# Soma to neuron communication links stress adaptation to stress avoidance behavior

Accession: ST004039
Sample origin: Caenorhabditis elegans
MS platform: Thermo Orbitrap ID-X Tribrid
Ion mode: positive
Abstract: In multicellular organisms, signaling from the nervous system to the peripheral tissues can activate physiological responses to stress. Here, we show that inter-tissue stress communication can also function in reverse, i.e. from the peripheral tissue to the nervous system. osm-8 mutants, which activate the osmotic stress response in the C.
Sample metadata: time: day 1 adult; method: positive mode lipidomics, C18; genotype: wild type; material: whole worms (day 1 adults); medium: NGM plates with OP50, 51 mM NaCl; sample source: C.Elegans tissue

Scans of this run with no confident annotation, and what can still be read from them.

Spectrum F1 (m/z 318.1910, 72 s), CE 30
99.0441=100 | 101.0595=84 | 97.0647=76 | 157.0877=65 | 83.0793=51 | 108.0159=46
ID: Tentative composition C15H28NO6+. A better scan would help confirm this.
Peak formulas, by exact mass: 97.0647 C6H9O+; 99.0441 C5H7O2+; 101.0595 C5H9O2+; 157.0877 C11H11N+•

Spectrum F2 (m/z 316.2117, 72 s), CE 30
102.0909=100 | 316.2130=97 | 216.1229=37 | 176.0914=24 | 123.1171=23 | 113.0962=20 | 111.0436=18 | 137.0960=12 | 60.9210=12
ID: Tentatively COC(=O)CCC(=O)OCCN1C(C)(C)CC(O)CC1(C)C or a related isomer (C16H29NO5, [M+H]+).
Peak formulas, by exact mass: 102.0909 C5H12NO+; 111.0436 C6H7O2+; 113.0962 C7H13O+; 123.1171 C9H15+; 137.0960 C9H13O+; 176.0914 C7H14NO4+; 216.1229 C10H18NO4+; 316.2130 precursor
Chance of each structure for C16H29NO5 [M+H]+: COC(=O)CCC(=O)OCCN1C(C)(C)CC(O)CC1(C)C, p=33%; C=C(CC(=O)OC)OOCCN1C(C)(C)CC(O)CC1(C)C, p=13%; CC1(C)CC(O)CC(C)(C)N1CCOC(=O)CCCC(=O)O (in silico), p=4%; not listed, p=50%

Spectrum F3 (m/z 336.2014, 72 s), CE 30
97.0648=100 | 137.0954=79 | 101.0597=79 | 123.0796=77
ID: Tentative composition C15H30NO7+.
Peak formulas, by exact mass: 97.0648 C6H9O+; 101.0597 C5H9O2+; 123.0796 C8H11O+; 137.0954 C9H13O+

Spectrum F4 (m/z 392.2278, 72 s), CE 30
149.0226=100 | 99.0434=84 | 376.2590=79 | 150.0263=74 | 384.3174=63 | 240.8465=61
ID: Tentative composition C18H34NO8+. A better scan would help confirm this. Some main peaks are unassigned, so the spectrum may be mixed.

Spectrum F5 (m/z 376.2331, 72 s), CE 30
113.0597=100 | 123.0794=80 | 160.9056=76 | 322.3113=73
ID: Tentative composition C18H34NO7+.
Peak formulas, by exact mass: 113.0597 C6H9O2+; 123.0794 C8H11O+

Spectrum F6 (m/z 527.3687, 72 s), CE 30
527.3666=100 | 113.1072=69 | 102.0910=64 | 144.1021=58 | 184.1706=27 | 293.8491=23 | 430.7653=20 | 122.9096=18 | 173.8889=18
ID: Tentative composition C28H51N2O7+.
Peak formulas, by exact mass: 102.0910 C5H12NO+; 113.1072 C6H13N2+; 144.1021 C7H14NO2+; 527.3666 precursor

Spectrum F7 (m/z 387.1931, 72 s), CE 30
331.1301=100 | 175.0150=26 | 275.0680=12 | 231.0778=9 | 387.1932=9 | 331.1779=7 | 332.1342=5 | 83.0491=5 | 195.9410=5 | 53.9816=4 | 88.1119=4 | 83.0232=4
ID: Precursor loses C4H8 to 331.1301. Tentative formulas, best first: C19H32O6P+ 0.50. Top candidate: [M+H]+ of C19H31O6P. Under C19H32O6P+: assigned ions: 331.1301 C15H24O6P+, 275.0680 C11H16O6P+, 231.0778 C10H16O4P+, 175.0150 C6H8O4P+, 83.0491 C5H7O+. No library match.

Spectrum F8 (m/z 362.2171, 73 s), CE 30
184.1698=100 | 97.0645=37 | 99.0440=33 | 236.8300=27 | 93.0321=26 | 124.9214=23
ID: Tentative composition C17H32NO7+. A better scan would help confirm this.
Peak formulas, by exact mass: 97.0645 C6H9O+; 99.0440 C5H7O2+; 184.1698 C11H22NO+

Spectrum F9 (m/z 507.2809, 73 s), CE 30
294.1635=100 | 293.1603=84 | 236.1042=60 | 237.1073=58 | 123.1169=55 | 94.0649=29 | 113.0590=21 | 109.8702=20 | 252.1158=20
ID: Small ions: 123.1169 C9H15+, 94.0649 C6H8N+. No formula scored well. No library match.

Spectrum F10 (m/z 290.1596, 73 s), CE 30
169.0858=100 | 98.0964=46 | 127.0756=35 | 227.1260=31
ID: Tentative composition C13H24NO6+.
Peak formulas, by exact mass: 98.0964 C6H12N+; 127.0756 C7H11O2+; 169.0858 C9H13O3+
Chance of each structure for C13H23NO6 [M+H]+: diethyl 2-[(2S)-4-methyl-1-nitropentan-2-yl]propanedioate, CCOC(=O)C(C(=O)OCC)C(CC(C)C)C[N+](=O)[O-], p=18%; not listed, p=82%

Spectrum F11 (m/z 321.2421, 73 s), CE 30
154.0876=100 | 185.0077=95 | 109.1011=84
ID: Ion formula C20H33O3+; adduct and structure open. A better scan would help confirm this.

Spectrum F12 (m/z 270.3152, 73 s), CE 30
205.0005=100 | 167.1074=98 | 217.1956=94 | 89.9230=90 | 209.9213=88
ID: Tentative composition C18H40N+. A better scan would help confirm this. Some main peaks are unassigned, so the spectrum may be mixed.

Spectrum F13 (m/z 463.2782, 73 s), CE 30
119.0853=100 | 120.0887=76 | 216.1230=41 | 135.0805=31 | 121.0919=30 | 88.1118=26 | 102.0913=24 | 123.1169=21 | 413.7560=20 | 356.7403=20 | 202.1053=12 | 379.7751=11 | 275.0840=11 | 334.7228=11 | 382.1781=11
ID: Tentative composition C25H39N2O6+. This ion alone may not settle the call. The spectrum may be mixed.
Peak formulas, by exact mass: 88.1118 C5H14N+; 102.0913 C5H12NO+; 119.0853 C9H11+; 123.1169 C9H15+; 135.0805 C9H11O+; 216.1230 C10H18NO4+

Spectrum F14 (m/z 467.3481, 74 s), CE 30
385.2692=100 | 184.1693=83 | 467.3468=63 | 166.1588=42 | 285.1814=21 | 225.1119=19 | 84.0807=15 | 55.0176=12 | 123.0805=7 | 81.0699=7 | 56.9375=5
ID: Tentative formulas, best first: C26H47N2O5+ 0.83. Under C26H47N2O5+: fragments: 385.2692 C20H37N2O5+, 225.1119 C12H17O4+, 184.1693 C11H22NO+, 166.1588 C11H20N+, 123.0805 C8H11O+, 84.0807 C5H10N+, 81.0699 C6H9+, 55.0176 C3H3O+. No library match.

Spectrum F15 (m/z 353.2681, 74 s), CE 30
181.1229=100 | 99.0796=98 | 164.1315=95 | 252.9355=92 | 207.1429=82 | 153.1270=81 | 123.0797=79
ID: Tentative composition C21H37O4+. A better scan would help confirm this.
Peak formulas, by exact mass: 99.0796 C6H11O+; 123.0797 C8H11O+; 153.1270 C10H17O+; 181.1229 C11H17O2+

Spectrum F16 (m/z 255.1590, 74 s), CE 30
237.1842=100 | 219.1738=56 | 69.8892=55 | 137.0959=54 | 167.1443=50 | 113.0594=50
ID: Tentative composition C14H23O4+. A better scan would help confirm this. Some main peaks are unassigned, so the spectrum may be mixed.

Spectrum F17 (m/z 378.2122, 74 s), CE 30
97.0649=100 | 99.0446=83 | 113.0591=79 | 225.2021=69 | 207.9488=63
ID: C17H32NO8+; most likely C17H28O8 as [M+NH4]+. No structure assigned. A better scan would help confirm this.
Peak formulas, by exact mass: 97.0649 C6H9O+; 99.0446 C5H7O2+; 113.0591 C6H9O2+
Chance of each structure for C17H28O8 [M+NH4]+: C(OCC(COCC1CO1)(COCC1CO1)COCC1CO1)C1CO1, p=34%; CCC(=O)OCC(COC(=O)CC)(COC(=O)CC)COC(=O)CC, p=5%; not listed, p=61%

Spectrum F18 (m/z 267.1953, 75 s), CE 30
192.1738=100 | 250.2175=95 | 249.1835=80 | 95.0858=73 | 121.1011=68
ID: Tentative composition C16H27O3+. A better scan would help confirm this.
Peak formulas, by exact mass: 95.0858 C7H11+; 121.1011 C9H13+; 249.1835 C16H25O2+ (H2O lost)
Chance of each structure for C16H26O3 [M+H]+: COC(=O)C=C(C)CCC=C(C)CCC1OC1(C)C, p=29%; not listed, p=71%

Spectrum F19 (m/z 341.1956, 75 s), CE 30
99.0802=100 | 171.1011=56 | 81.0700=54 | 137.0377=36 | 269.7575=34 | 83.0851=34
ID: Tentative composition C18H29O6+.
Peak formulas, by exact mass: 81.0700 C6H9+; 83.0851 C6H11+; 99.0802 C6H11O+; 171.1011 C9H15O3+

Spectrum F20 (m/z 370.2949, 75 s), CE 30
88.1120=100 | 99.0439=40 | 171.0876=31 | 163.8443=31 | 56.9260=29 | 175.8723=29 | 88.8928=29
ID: Tentative composition C21H40NO4+.

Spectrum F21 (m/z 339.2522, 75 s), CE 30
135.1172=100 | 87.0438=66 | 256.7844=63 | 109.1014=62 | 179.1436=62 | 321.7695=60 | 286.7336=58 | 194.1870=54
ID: Tentative composition C20H35O4+. A better scan would help confirm this. The spectrum may be mixed.
Peak formulas, by exact mass: 87.0438 C4H7O2+; 109.1014 C8H13+; 135.1172 C10H15+; 179.1436 C12H19O+

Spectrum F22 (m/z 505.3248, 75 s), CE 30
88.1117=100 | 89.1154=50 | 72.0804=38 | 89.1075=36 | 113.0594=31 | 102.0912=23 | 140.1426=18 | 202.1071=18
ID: Small ions: 140.1426 C9H18N+, 113.0594 C6H9O2+, 102.0912 C5H12NO+, 89.1075 C4H13N2+, 88.1117 C5H14N+, 72.0804 C4H10N+. No formula scored well. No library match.

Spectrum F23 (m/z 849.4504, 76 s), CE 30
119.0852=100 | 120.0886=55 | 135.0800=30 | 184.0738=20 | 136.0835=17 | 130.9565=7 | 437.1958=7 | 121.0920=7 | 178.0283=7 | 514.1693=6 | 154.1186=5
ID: Small ions: 135.0800 C9H11O+, 119.0852 C9H11+. No formula scored well. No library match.

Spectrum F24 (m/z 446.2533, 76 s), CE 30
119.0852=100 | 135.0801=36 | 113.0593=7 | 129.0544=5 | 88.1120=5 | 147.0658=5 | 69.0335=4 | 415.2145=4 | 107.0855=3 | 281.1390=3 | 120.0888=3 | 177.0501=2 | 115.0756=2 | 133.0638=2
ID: C25H36NO6+; most likely C25H32O6 as [M+NH4]+. No structure assigned.
Peak formulas, by exact mass: 69.0335 C4H5O+; 113.0593 C6H9O2+; 119.0852 C9H11+; 129.0544 C6H9O3+; 135.0801 C9H11O+; 147.0658 C6H11O4+
Chance of each structure for C25H32O6 [M+NH4]+: Cc1ccc(C2OC(C(O)CO)C3OC(c4ccc(C)c(C)c4)OC(C)C3O2)cc1C, p=13%; Cc1ccc(C2OC3COC(c4ccc(C(C)C)cc4)OC3C(C(O)CO)O2)cc1C, p=9%; Cc1ccc(C2OCC3OC(c4ccc(C(C)C)cc4)OC(C(O)CO)C3O2)cc1C, p=5%; not listed, p=73%

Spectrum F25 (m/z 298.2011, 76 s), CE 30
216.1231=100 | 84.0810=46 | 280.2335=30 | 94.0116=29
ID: C16H28NO4+; most likely C16H27NO4 as [M+H]+. No structure assigned.
Peak formulas, by exact mass: 84.0810 C5H10N+; 216.1231 C10H18NO4+ (C6H10 lost)
